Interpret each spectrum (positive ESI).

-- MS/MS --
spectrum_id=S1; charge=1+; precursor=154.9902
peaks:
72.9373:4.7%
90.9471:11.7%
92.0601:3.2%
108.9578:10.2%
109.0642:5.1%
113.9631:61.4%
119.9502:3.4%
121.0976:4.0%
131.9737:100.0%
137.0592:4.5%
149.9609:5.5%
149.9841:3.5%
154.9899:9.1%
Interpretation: Likely inorganic or metal-containing ion. RT = 5.2 min

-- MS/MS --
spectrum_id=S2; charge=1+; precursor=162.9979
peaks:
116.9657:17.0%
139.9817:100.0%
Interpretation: Likely inorganic or metal-containing ion. RT = 5.4 min

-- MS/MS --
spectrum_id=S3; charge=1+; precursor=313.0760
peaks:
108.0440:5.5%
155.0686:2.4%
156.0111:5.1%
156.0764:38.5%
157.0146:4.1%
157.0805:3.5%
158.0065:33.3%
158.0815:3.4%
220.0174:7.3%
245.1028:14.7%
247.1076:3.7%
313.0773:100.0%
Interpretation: No formula scored well. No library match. RT = 5.3 min

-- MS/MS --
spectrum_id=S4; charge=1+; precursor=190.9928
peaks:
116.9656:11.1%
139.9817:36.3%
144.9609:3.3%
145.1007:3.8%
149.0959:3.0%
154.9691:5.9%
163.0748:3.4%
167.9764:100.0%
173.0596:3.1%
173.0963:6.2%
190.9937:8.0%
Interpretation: Likely inorganic or metal-containing ion. RT = 5.1 min

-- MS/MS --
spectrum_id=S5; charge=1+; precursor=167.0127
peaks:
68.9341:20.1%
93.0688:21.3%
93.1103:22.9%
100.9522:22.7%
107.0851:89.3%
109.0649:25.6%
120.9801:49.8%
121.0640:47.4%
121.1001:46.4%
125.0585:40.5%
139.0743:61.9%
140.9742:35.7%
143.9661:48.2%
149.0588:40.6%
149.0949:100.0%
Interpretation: Likely inorganic or metal-containing ion. A better scan would help confirm this. RT = 5.3 min

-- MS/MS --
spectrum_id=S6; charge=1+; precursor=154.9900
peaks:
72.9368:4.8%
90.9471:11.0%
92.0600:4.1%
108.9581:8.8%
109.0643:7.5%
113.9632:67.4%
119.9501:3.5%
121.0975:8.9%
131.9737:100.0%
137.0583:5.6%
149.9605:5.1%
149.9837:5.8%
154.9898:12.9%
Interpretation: Likely inorganic or metal-containing ion. RT = 5.4 min

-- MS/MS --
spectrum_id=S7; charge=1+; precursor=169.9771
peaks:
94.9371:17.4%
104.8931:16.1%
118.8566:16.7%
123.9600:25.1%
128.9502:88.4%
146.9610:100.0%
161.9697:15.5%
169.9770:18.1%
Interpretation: Likely inorganic or metal-containing ion. A better scan would help confirm this. RT = 5.1 min

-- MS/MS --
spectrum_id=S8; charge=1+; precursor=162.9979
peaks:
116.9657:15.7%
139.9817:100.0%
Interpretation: Likely inorganic or metal-containing ion. RT = 5.1 min

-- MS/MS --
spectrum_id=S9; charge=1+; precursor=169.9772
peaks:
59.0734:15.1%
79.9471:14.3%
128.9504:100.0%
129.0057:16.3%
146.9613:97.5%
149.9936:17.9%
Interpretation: Likely inorganic or metal-containing ion. A better scan would help confirm this. RT = 5.2 min

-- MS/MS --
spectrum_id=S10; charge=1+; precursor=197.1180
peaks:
52.9955:2.4%
60.9634:2.7%
64.9601:2.9%
93.0698:4.3% (C7H9+ (loss of C4H8O3))
107.0856:5.5% (C8H11+ (loss of C3H6O3))
119.0855:4.1% (C9H11+ (loss of C2H6O3))
123.0812:3.0% (C8H11O+ (loss of C3H6O2))
127.0754:3.0% (C7H11O2+ (loss of C4H6O))
133.1013:8.7% (C10H13+ (loss of CH2O2 + H2O))
135.1164:19.1% (C10H15+ (loss of CH2O3))
137.0963:7.8% (C9H13O+ (loss of C2H4O2))
151.0754:6.0% (C9H11O2+ (loss of C2H6O))
151.1120:4.4% (C10H15O+ (loss of CH2O2))
155.0695:3.3% (C8H11O3+ (loss of C3H6))
155.1067:3.1% (C9H15O2+ (loss of C2H2O))
161.0956:10.5% (C11H13O+ (loss of 2 H2O))
169.1002:2.7%
169.1337:4.8%
172.1866:3.2%
179.0698:5.5%
179.1060:58.2% (C11H15O2+ (loss of H2O))
197.1172:100.0% (C11H17O3+ (precursor))
Interpretation: Likely Loliolide, CC1(C)CC(O)CC2(C)OC(=O)C=C12 or a close isomer (C11H16O3, [M+H]+). Likely class: Benzofurans. RT = 5.1 min.
Ranked candidates for C11H16O3 [M+H]+: Loliolide, CC1(C)CC(O)CC2(C)OC(=O)C=C12 43%; something else 57%

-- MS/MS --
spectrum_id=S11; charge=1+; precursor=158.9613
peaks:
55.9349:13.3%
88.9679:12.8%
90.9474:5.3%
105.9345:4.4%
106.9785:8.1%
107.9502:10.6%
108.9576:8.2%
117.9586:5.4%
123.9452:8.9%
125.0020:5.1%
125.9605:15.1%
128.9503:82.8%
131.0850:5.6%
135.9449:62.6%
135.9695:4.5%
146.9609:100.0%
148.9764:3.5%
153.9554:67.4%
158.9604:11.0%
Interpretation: Likely inorganic or metal-containing ion. RT = 5.2 min

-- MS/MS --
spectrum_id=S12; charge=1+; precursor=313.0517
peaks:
54.9839:3.4%
57.9778:3.7%
71.9944:4.4%
118.9836:3.6%
124.0865:36.0% (C6H10N3+ (loss of C6H4ClNO2S))
137.0336:4.0% (C6H5N2O2+ (loss of C6H9ClN2S))
189.9722:21.3% (C6H5ClNO2S+ (loss of C6H9N3))
194.2435:3.9%
204.0430:82.1% (C11H9ClN2+•)
300.6714:4.1%
313.0512:100.0% (C12H14ClN4O2S+ (precursor))
Interpretation: [M+H]+ of C12H13ClN4O2S; best candidate, uncertain: Cc1cc(C)nc(NS(=O)(=O)c2ccc(N)c(Cl)c2)n1. Likely class: Benzene and substituted derivatives. RT = 5.0 min.
Ranked candidates for C12H13ClN4O2S [M+H]+: Cc1cc(C)nc(NS(=O)(=O)c2ccc(N)c(Cl)c2)n1 52%; Cc1cc(C)nc(NS(=O)(=O)c2ccc(N)cc2Cl)n1 16%; Cc1cc(C)nc(NS(=O)(=O)c2ccc(NCl)cc2)n1 4%; something else 28%

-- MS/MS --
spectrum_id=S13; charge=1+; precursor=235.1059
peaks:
111.0532:17.9%
133.0997:1.9%
151.0387:51.3% (C8H7O3+ (loss of C4H8N2))
217.1203:2.5%
235.1068:100.0% (C12H15N2O3+ (precursor))
Interpretation: Ion C12H15N2O3+, likely [M+H]+ of C12H14N2O3; structure open. A better scan would help confirm this. RT = 5.2 min

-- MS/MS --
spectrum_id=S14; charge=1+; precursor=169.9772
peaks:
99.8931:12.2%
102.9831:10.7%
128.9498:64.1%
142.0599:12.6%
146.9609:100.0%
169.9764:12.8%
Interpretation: Likely inorganic or metal-containing ion. A better scan would help confirm this. RT = 5.3 min

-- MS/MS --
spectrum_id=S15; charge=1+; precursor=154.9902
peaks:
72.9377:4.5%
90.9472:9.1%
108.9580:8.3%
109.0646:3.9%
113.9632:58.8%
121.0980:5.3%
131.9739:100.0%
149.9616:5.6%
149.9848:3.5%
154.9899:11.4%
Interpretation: Likely inorganic or metal-containing ion. RT = 5.2 min

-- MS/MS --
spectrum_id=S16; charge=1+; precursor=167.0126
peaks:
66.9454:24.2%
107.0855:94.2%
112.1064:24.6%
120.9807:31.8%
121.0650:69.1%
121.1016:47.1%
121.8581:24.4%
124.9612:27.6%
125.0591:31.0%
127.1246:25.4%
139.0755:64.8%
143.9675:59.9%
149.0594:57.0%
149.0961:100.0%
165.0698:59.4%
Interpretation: Likely inorganic or metal-containing ion. A better scan would help confirm this. RT = 5.2 min

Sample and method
MS platform: LTQ Orbitrap Elite
Study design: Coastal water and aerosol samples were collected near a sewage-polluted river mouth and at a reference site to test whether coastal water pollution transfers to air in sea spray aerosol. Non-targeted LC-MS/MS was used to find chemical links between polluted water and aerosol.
Run type: pooled QC
Dataset: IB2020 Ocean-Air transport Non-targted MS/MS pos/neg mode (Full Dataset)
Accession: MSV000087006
